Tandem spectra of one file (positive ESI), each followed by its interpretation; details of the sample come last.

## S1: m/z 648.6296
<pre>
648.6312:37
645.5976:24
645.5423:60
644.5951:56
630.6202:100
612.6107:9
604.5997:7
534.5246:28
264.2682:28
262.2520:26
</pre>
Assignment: Tentatively the lipid Cer 42:2;O2 (C42H81NO3, [M+H]+). Confidence 0.52. Retention time: 8.5 min.
Peak assignments: 262.2520 C18H32N+ | 264.2682 C18H34N+ | 534.5246 C35H68NO2+ | 604.5997 C40H78NO2+ | 612.6107 C42H78NO+ | 630.6202 C42H80NO2+ | 648.6312 C42H82NO3+ precursor

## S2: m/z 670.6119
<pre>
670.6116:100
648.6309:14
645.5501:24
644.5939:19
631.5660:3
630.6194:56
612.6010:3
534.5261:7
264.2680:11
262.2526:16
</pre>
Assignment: Tentatively the lipid Cer 42:2;O2 (C42H81NO3, [M+Na]+). Confidence 0.54. Retention time: 8.5 min.
Peak assignments: 262.2526 C18H32N+ | 670.6116 C42H81NNaO3+ precursor

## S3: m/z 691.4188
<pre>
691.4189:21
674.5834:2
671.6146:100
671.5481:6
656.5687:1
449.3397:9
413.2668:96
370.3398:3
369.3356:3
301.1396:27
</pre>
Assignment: Best ion formula, uncertain: C40H60NaO8+. Confidence 0.66. Retention time: 8.5 min.
Ranked candidates for C40H60O8 [M+Na]+: CCC(C)C(=O)c1c(O)c(CC=C(C)C)c(O)c(C(CCCCC(C)C)c2c(O)c(CCC(C)C)c(O)c(C(=O)C(C)CC)c2O)c1O (in silico): 0.13 | not listed: 0.87
Peak assignments: 301.1396 C16H22NaO4+ | 691.4189 C40H60NaO8+ precursor

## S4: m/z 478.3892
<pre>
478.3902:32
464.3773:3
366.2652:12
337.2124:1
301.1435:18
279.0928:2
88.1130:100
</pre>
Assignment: Best ion formula, uncertain: C29H52NO4+. Confidence 0.60. Retention time: 8.6 min.
Peak assignments: 88.1130 C5H14N+ | 366.2652 C21H36NO4+ | 478.3902 C29H52NO4+ precursor

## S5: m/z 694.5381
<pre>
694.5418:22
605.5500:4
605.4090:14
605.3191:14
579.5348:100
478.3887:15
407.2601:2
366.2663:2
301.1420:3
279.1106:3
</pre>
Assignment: Ion formula C37H77NO8P+; adduct and structure open. Retention time: 8.6 min.

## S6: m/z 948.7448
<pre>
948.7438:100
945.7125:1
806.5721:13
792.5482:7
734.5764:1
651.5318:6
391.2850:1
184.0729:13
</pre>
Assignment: Best ion formula, uncertain: C56H103NO8P+. Confidence 0.63. Retention time: 8.6 min.
Peak assignments: 184.0729 C5H15NO4P+ | 391.2850 C24H39O4+ | 806.5721 C46H81NO8P+ | 948.7438 C56H103NO8P+ precursor

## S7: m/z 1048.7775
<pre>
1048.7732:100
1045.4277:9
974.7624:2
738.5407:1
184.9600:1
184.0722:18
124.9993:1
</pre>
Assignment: Best ion formula, uncertain: C64H107NO8P+. Confidence 0.52. Retention time: 8.6 min.
Peak assignments: 124.9993 C2H6O4P+ | 184.0722 C5H15NO4P+ | 738.5407 C42H77NO7P+ | 1048.7732 C64H107NO8P+ precursor

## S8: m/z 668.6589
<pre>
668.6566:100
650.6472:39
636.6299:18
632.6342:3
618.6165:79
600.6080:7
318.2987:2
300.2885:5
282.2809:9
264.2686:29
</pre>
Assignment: Likely the lipid Cer 42:0;O3 (C42H85NO4, [M+H]+). Confidence 0.75. Retention time: 8.6 min.
Peak assignments: 264.2686 C18H34N+ | 282.2809 C18H36NO+ | 300.2885 C18H38NO2+ | 600.6080 C41H78NO+ | 618.6165 C41H80NO2+ | 636.6299 C41H82NO3+ | 650.6472 C42H84NO3+ | 668.6566 C42H86NO4+ precursor

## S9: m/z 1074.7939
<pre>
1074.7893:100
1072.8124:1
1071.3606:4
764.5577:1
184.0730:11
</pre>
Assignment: Tentatively the lipid PC 58:12 (C66H108NO8P, [M+H]+). This ion alone may not settle the call. Confidence 0.66. Retention time: 8.7 min.
Peak assignments: 184.0730 C5H15NO4P+ | 1074.7893 C66H109NO8P+ precursor

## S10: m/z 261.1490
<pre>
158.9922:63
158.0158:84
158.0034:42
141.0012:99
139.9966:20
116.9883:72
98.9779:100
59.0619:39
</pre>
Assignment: Best ion formula, uncertain: C16H21O3+. This ion alone may not settle the call. Retention time: 8.8 min.

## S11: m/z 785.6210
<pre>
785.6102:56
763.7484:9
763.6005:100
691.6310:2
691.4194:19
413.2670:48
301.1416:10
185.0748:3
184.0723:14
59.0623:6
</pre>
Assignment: Best ion formula, uncertain: C44H86N2O7P+. This scan alone may not settle the call. Retention time: 8.8 min.

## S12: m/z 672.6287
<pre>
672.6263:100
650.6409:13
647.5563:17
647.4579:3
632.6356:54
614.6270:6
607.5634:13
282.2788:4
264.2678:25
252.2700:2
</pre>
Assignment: Likely formula C42H83NO3 ([M+Na]+, ion C42H83NNaO3+). Class: Sphingolipids. Confidence 0.93. Retention time: 8.9 min.
Peak assignments: 282.2788 C18H36NO+ | 614.6270 C42H80NO+ | 672.6263 C42H83NNaO3+ precursor

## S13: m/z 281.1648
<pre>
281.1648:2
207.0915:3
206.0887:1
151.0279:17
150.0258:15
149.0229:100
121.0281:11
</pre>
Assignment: Likely formula C16H22O4 ([M+H]+, ion C16H23O4+). The selected precursor is its M+2 isotope peak. Confidence 0.73. Retention time: 8.9 min.

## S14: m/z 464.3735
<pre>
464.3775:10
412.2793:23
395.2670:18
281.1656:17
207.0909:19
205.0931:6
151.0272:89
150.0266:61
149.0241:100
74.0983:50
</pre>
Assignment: Best ion formula, uncertain: C28H50NO4+. Confidence 0.59. Retention time: 8.9 min.
Peak assignments: 149.0241 C8H5O3+ | 151.0272 C7H5NO3+• | 464.3775 C28H50NO4+ precursor

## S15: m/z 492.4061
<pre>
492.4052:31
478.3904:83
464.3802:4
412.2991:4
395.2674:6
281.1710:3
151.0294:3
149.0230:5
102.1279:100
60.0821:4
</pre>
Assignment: Best ion formula, uncertain: C30H54NO4+. Confidence 0.50. Retention time: 8.9 min.
Peak assignments: 102.1279 C6H16N+ | 149.0230 C8H5O3+ | 478.3904 C29H52NO4+ | 492.4052 C30H54NO4+ precursor

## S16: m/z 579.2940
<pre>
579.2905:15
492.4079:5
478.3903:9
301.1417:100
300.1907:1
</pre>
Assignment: Best ion formula, uncertain: C32H44NaO8+. Confidence 0.72. Retention time: 8.9 min.

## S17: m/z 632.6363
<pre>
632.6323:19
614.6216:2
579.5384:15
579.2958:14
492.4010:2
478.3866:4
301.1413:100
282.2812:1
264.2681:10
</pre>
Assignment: Best ion formula, uncertain: C42H82NO2+. This scan alone may not settle the call. Much of the strong signal is not assigned to this ion. Retention time: 8.9 min.

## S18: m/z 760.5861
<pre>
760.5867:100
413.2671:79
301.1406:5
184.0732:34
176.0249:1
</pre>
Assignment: Likely formula C42H82NO8P ([M+H]+, ion C42H83NO8P+). Class: Glycerophospholipids. Confidence 0.87. Retention time: 8.9 min.
Peak assignments: 184.0732 C5H15NO4P+ | 301.1406 C11H26O7P+ | 760.5867 C42H83NO8P+ precursor

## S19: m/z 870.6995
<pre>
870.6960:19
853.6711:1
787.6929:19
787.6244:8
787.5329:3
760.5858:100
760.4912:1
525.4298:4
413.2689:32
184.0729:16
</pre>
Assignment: Likely the lipid PC 42:2 (C50H96NO8P, [M+H]+). This scan alone may not settle the call. Confidence 0.71. Retention time: 8.9 min.
Peak assignments: 184.0729 C5H15NO4P+ | 525.4298 C28H62O6P+ | 760.5858 C42H83NO8P+ | 787.6244 C45H88O8P+ | 787.6929 C47H96O6P+ | 870.6960 C50H97NO8P+ precursor

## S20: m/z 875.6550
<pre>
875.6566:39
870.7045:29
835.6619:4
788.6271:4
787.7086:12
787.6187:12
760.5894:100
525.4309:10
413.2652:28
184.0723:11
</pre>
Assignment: Best ion formula, uncertain: C50H93NaO8P+. This ion alone may not settle the call. Confidence 0.65. Retention time: 8.9 min.
Peak assignments: 184.0723 C9H12O4+• | 875.6566 C50H93NaO8P+ precursor

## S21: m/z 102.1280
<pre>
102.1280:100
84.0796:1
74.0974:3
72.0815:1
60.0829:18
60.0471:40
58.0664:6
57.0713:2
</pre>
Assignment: Best ion formula, uncertain: C6H16N+. Retention time: 9.0 min.

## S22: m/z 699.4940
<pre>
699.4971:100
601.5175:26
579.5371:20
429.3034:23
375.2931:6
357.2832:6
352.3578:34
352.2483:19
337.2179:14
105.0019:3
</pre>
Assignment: Best ion formula, uncertain: C37H73NaO8P+. This scan alone may not settle the call. Retention time: 9.0 min.

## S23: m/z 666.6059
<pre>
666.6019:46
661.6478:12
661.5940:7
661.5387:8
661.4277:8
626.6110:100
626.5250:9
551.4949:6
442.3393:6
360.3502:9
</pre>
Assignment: Reads as inorganic or metal-containing ion. Confidence 0.80. Retention time: 9.1 min.

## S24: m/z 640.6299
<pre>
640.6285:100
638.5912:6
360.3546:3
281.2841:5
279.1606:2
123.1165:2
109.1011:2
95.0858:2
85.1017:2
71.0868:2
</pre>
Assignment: By mass alone: 123.1165 C9H15+, 109.1011 C8H13+, 95.0858 C7H11+, 85.1017 C6H13+. Retention time: 9.1 min.

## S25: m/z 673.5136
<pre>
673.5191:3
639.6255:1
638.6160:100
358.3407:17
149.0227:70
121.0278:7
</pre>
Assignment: Reads as inorganic or metal-containing ion. This scan alone may not settle the call. Confidence 0.78. Retention time: 9.2 min.

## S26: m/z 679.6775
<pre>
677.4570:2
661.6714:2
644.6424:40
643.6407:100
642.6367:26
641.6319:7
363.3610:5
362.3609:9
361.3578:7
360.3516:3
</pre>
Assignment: Reads as inorganic or metal-containing ion. Confidence 0.80. Retention time: 9.2 min.

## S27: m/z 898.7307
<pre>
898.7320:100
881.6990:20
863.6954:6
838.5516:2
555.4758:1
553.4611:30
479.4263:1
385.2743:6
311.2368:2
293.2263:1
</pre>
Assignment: Best ion formula, uncertain: C59H96NO5+. Retention time: 9.3 min.
Peak assignments: 293.2263 C22H29+ | 311.2368 C22H31O+ | 385.2743 C25H37O3+ | 479.4263 C34H55O+ | 553.4611 C37H61O3+ | 863.6954 C59H91O4+ | 881.6990 C59H93O5+ | 898.7320 C59H96NO5+ precursor

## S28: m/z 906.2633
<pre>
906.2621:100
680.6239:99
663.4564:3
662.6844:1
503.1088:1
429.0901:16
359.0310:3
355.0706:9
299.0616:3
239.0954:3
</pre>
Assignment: Reads as siloxane background ion. This scan alone may not settle the call. Confidence 0.93. Retention time: 9.3 min.

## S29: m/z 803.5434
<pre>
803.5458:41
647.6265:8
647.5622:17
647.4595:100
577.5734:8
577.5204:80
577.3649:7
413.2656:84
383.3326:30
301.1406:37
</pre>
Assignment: Best ion formula, uncertain: C48H76NaO8+. Confidence 0.52. Retention time: 9.4 min.
Peak assignments: 301.1406 C16H22NaO4+ | 383.3326 C27H43O+ | 413.2656 C24H38NaO4+ | 577.5734 C42H73+ | 803.5458 C48H76NaO8+ precursor

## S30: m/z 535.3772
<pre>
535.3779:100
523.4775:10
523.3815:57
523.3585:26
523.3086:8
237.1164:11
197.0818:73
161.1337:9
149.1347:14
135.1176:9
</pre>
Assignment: By mass alone: 161.1337 C12H17+, 135.1176 C10H15+. Retention time: 9.4 min.

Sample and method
Organism: Mus musculus
Genotype: Abca1/Abcg1 double knockout, rod specific
Time: 1 year old
Material: retinal tissue
Data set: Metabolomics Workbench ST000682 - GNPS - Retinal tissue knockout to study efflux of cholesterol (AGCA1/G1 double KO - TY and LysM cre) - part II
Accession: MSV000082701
